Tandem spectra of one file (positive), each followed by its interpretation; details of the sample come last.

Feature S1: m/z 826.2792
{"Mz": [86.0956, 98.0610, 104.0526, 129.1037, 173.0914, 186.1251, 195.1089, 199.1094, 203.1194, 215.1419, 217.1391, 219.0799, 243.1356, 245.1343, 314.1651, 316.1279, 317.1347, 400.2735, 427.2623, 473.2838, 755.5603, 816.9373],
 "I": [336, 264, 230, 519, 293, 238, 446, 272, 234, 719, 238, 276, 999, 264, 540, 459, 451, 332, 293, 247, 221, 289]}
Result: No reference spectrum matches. Formula: undetermined. Low-mass fragments fit 173.0914 C7H13N2O3+. Observed at 4.3 min.

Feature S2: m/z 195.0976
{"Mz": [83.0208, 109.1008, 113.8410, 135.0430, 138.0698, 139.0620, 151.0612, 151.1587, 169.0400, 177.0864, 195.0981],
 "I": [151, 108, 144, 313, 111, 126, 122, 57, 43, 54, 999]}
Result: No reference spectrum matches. Formula: undetermined. Precursor loses H2O to 177.0864. Low-mass fragments fit 151.0612 C6H7N4O+, 109.1008 C8H13+. Observed at 5.6 min.

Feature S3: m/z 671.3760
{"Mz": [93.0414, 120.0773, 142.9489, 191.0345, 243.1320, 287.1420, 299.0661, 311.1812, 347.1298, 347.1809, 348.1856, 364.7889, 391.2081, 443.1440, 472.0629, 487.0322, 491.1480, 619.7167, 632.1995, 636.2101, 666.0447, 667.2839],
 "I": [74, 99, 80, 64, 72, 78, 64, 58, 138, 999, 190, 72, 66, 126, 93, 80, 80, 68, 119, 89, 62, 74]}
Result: Ion formula probably C36H56NaO10+. Observed at 6.8 min.
Assigned peaks: 287.1420 C21H19O+; 311.1812 C15H28NaO5+; 347.1298 C13H24NaO9+; 347.1809 C18H28NaO5+; 391.2081 C20H32NaO6+

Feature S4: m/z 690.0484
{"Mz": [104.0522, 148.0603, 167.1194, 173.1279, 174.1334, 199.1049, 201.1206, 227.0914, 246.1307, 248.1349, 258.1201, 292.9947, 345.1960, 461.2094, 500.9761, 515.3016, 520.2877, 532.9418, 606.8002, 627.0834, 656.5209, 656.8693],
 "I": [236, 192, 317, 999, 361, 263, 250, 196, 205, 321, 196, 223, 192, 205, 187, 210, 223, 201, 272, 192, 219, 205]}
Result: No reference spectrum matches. Formula: undetermined. Low-mass fragments fit 173.1279 C8H17N2O2+, 148.0603 C5H10NO4+. Observed at 3.9 min.

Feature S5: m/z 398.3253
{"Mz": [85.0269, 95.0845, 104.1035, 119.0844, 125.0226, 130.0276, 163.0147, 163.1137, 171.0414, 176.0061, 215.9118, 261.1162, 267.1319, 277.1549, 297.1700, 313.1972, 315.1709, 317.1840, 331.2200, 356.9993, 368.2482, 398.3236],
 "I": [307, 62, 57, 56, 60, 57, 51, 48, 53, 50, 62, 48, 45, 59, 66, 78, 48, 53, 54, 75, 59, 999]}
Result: The ion is C23H44NO4+. This scan alone may not settle the call. Observed at 7.1 min.

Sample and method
Source: Homo sapiens
Instrument: maXis 4G
Preparation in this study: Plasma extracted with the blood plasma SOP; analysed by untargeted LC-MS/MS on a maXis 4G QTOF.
Clinical group: liver cirrhosis
Material: blood plasma
Data set: Nobel twin study blood plasma
MassIVE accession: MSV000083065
